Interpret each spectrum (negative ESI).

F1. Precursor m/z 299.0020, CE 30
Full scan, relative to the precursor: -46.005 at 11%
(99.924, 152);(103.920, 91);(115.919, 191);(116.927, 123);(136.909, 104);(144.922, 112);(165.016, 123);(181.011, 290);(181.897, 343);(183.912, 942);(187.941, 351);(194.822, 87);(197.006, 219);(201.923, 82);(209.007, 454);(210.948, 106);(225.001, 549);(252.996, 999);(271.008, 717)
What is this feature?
Mass differences fit CO to 271.008, CH2O2 to 252.996, C2H2O3 to 225.001. Retention 48.5 min.

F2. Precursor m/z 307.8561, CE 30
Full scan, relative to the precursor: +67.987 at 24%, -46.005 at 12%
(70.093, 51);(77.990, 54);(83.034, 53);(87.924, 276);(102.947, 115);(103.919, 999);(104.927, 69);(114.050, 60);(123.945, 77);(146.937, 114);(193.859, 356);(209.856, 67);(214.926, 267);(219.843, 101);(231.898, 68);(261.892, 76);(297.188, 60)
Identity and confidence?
Likely inorganic or metal-containing ion. Retention 49.0 min.

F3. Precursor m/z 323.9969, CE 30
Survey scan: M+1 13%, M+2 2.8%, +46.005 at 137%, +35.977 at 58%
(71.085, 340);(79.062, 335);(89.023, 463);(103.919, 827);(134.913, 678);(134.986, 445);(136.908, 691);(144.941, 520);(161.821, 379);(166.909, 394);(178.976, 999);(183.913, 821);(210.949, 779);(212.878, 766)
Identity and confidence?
Likely inorganic or metal-containing ion. Retention 49.1 min.

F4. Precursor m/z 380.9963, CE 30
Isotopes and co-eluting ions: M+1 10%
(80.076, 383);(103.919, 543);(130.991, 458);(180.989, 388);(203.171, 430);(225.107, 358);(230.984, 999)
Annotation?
Likely inorganic or metal-containing ion. Retention 49.2 min.

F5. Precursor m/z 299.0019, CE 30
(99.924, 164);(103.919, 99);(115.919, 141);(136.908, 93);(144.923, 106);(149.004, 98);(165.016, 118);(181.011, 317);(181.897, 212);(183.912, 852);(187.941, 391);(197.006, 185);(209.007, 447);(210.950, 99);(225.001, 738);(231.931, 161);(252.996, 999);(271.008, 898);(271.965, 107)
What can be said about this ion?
Mass differences fit CO to 271.008, CH2O2 to 252.996. Retention 49.4 min.

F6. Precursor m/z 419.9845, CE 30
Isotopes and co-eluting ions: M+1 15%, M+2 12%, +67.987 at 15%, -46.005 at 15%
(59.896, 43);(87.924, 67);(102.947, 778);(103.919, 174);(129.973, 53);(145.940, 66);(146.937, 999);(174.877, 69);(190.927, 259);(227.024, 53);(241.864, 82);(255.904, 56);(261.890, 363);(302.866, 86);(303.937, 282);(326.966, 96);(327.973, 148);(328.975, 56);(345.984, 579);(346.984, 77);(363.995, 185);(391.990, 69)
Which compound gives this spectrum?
Likely inorganic or metal-containing ion. Retention 50.1 min.

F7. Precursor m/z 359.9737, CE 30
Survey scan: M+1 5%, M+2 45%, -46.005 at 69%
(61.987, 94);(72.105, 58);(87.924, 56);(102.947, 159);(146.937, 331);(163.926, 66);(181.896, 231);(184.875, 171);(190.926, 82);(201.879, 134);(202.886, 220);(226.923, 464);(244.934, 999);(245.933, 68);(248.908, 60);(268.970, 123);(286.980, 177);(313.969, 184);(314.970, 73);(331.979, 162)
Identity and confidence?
Likely inorganic or metal-containing ion. Retention 50.6 min.

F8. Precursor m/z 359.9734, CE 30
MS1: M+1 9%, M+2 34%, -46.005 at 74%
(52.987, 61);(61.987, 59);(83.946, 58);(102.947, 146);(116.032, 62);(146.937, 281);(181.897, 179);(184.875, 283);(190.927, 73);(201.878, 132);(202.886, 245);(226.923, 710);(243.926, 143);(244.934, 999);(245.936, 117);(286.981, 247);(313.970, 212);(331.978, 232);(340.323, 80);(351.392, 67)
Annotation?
Likely inorganic or metal-containing ion. Retention 51.2 min.

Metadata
Species named by the depositors: Reticulitermes speratus
Instrument: Q Exactive
This injection: organism: Reticulitermes speratus; tissue: Secondary queen midgut content; isolate: SQMC_MT552
Accession: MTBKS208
